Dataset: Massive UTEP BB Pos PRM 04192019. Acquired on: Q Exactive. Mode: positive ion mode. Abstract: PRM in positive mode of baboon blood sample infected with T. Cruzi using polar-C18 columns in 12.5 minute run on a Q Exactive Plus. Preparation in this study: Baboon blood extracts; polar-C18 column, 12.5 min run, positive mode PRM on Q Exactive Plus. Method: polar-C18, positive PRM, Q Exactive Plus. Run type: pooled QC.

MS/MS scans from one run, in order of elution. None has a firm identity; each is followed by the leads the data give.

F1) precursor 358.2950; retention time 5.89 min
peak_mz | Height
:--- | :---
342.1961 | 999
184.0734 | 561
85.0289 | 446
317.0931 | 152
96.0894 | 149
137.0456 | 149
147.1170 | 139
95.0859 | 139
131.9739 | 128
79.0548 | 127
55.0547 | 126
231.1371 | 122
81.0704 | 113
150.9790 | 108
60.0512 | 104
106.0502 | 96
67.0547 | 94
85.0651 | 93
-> Small ions: 147.1170 C11H15+, 106.0502 C3H8NO3+, 95.0859 C7H11+, 85.0289 C4H5O2+, 81.0704 C6H9+, 79.0548 C6H7+, 67.0547 C5H7+, 55.0547 C4H7+.

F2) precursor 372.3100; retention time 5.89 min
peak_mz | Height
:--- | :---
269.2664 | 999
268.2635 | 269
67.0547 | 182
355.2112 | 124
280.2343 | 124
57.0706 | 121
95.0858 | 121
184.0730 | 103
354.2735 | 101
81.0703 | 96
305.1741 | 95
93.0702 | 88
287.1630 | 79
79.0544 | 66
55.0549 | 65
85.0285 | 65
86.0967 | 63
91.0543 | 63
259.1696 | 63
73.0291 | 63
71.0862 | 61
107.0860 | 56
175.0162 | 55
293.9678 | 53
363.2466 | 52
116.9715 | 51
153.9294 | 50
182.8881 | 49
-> Composition C21H42NO4+; not identified further. This scan alone may not settle the call.

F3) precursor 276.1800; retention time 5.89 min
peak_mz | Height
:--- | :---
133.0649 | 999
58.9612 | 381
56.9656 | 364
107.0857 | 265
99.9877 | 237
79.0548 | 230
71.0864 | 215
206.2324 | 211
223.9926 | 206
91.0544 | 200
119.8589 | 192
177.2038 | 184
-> Tentative composition C13H26NO5+. This scan alone may not settle the call.
Annotated peaks: 133.0649 C9H9O+; 107.0857 C8H11+; 91.0544 C7H7+; 79.0548 C6H7+; 71.0864 C5H11+

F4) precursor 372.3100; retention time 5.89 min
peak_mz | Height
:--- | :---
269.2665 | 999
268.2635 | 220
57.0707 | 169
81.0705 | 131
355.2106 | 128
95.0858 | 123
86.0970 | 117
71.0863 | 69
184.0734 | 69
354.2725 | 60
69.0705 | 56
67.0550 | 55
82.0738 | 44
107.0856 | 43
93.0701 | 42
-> Tentative composition C21H42NO4+. This scan alone may not settle the call.

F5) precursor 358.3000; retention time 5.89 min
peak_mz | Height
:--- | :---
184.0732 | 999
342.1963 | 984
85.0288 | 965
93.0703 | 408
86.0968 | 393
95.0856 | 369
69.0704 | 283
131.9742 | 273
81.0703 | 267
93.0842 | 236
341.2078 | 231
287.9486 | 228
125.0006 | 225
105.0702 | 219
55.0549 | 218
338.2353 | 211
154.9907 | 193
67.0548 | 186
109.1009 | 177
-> Small ions: 105.0702 C8H9+, 95.0856 C7H11+, 93.0703 C7H9+, 86.0968 C5H12N+, 85.0288 C4H5O2+, 81.0703 C6H9+, 69.0704 C5H9+, 67.0548 C5H7+, 55.0549 C4H7+.

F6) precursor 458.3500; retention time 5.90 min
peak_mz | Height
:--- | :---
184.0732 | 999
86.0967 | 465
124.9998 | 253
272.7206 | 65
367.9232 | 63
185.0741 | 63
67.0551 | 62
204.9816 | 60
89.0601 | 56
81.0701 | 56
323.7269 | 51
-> Small ions: 89.0601 C4H9O2+, 86.0967 C5H12N+, 81.0701 C6H9+, 67.0551 C5H7+.

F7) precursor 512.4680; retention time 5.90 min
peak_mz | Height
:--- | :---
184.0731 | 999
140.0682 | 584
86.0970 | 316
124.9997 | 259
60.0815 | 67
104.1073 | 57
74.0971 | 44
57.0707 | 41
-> Small ions: 104.1073 C5H14NO+, 86.0970 C5H12N+, 60.0815 C3H10N+.

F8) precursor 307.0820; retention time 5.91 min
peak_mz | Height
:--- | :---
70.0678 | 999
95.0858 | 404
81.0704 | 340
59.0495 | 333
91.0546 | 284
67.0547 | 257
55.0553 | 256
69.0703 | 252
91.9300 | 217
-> Tentative composition C16H11N4O3+. The call may need more than this one scan.

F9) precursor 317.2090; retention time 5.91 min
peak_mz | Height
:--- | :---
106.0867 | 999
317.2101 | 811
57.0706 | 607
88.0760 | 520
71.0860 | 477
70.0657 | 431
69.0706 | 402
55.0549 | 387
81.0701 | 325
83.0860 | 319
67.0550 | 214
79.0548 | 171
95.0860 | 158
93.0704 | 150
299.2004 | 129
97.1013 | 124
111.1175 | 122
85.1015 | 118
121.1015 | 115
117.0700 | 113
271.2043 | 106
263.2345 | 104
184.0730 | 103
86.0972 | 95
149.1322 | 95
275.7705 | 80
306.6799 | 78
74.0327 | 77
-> Neutral losses: H2O to 299.2004, CH2O2 to 271.2043. Formula candidates: C15H29N2O5+ (score 0.68, explains 97%). The first would be C15H28N2O5 as [M+H]+. If C15H29N2O5+: main product ions: 271.2043 C14H27N2O3+, 149.1322 C11H17+, 121.1015 C9H13+, 117.0700 C9H9+, 111.1175 C8H15+, 106.0867 C4H12NO2+, 97.1013 C7H13+, 95.0860 C7H11+, 93.0704 C7H9+, 88.0760 C4H10NO+, 86.0972 C5H12N+, 85.1015 C6H13+, 83.0860 C6H11+, 81.0701 C6H9+, 79.0548 C6H7+, 71.0860 C5H11+, 70.0657 C4H8N+, 69.0706 C5H9+, 67.0550 C5H7+, 57.0706 C4H9+, 55.0549 C4H7+.

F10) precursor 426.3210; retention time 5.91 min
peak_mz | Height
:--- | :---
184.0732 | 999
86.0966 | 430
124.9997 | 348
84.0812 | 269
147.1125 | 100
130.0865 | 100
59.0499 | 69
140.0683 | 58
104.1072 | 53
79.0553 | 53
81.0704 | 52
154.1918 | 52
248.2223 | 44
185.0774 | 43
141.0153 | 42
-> Small ions: 147.1125 C6H15N2O2+, 104.1072 C5H14NO+, 86.0966 C5H12N+, 84.0812 C5H10N+, 81.0704 C6H9+, 79.0553 C6H7+, 59.0499 C3H7O+.

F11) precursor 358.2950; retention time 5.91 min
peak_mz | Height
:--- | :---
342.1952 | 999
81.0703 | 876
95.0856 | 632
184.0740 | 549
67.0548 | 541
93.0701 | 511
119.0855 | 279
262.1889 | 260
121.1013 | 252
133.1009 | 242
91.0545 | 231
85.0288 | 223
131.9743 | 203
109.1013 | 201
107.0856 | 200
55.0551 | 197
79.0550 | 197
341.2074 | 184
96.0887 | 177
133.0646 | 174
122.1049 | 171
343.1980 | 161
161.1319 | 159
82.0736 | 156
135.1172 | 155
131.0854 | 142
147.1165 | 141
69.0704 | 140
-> Small ions: 135.1172 C10H15+, 121.1013 C9H13+, 109.1013 C8H13+, 107.0856 C8H11+, 95.0856 C7H11+, 93.0701 C7H9+, 91.0545 C7H7+, 85.0288 C4H5O2+, 81.0703 C6H9+, 79.0550 C6H7+, 69.0704 C5H9+, 67.0548 C5H7+, 55.0551 C4H7+.

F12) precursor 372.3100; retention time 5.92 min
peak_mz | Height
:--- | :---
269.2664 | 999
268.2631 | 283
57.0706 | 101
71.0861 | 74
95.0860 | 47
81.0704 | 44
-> Tentative composition C21H42NO4+. This scan alone may not settle the call.

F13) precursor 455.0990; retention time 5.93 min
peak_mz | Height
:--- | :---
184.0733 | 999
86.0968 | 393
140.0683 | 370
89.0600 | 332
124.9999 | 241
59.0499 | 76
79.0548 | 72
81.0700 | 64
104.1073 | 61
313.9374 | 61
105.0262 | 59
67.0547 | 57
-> Small ions: 104.1073 C5H14NO+, 89.0600 C4H9O2+, 86.0968 C5H12N+, 81.0700 C6H9+, 79.0548 C6H7+, 67.0547 C5H7+, 59.0499 C3H7O+.

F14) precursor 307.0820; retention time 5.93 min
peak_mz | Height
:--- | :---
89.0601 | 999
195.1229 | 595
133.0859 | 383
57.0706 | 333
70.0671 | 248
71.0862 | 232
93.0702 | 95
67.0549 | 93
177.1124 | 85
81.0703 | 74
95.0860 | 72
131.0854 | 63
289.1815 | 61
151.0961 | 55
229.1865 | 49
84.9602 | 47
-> Small ions: 95.0860 C7H11+, 93.0702 C7H9+, 89.0601 C4H9O2+, 81.0703 C6H9+, 71.0862 C5H11+, 67.0549 C5H7+, 57.0706 C4H9+.

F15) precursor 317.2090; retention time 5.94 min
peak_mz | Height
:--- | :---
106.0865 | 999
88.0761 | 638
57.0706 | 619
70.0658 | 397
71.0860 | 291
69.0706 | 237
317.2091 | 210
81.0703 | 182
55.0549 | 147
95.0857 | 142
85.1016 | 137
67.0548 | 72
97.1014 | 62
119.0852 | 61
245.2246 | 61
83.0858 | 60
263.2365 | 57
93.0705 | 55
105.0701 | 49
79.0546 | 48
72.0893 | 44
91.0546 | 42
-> Formula candidates: C15H29N2O5+ (score 0.64, explains 95%). The first would be C15H28N2O5 as [M+H]+. If C15H29N2O5+: main product ions: 245.2246 C13H29N2O2+, 119.0852 C9H11+, 106.0865 C4H12NO2+, 105.0701 C8H9+, 97.1014 C7H13+, 95.0857 C7H11+, 93.0705 C7H9+, 91.0546 C7H7+, 88.0761 C4H10NO+, 85.1016 C6H13+, 83.0858 C6H11+, 81.0703 C6H9+, 79.0546 C6H7+, 71.0860 C5H11+, 70.0658 C4H8N+, 69.0706 C5H9+, 67.0548 C5H7+, 57.0706 C4H9+, 55.0549 C4H7+.

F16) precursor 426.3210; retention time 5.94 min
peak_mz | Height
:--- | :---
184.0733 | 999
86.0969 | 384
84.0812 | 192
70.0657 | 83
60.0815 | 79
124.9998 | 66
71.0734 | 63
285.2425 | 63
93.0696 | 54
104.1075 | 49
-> Small ions: 86.0969 C5H12N+, 84.0812 C5H10N+, 70.0657 C4H8N+, 60.0815 C3H10N+.

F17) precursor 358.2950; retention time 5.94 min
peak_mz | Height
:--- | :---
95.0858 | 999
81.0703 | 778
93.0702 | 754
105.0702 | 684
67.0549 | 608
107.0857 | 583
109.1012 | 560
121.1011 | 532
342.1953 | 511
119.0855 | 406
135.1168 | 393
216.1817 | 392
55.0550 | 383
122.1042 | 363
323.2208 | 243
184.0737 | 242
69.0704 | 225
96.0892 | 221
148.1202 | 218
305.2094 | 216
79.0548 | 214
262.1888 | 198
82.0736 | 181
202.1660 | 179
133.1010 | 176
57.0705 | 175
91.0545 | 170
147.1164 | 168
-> Tentative composition C20H40NO4+. This scan alone may not settle the call.
Annotated peaks: 147.1164 C11H15+; 135.1168 C10H15+; 133.1010 C10H13+; 121.1011 C9H13+; 119.0855 C9H11+; 109.1012 C8H13+; 107.0857 C8H11+; 105.0702 C8H9+; 95.0858 C7H11+; 93.0702 C7H9+; 91.0545 C7H7+; 81.0703 C6H9+; 79.0548 C6H7+; 69.0704 C5H9+; 67.0549 C5H7+; 57.0705 C4H9+; 55.0550 C4H7+

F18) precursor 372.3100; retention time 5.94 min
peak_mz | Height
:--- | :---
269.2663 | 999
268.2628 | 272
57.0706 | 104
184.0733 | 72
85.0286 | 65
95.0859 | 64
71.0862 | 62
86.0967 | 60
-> Tentative composition C21H42NO4+. This scan alone may not settle the call.

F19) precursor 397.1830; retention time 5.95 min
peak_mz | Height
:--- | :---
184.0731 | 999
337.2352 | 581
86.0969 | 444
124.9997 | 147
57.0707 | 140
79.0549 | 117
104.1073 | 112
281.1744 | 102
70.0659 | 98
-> Small ions: 104.1073 C5H14NO+, 86.0969 C5H12N+, 79.0549 C6H7+, 70.0659 C4H8N+, 57.0707 C4H9+.
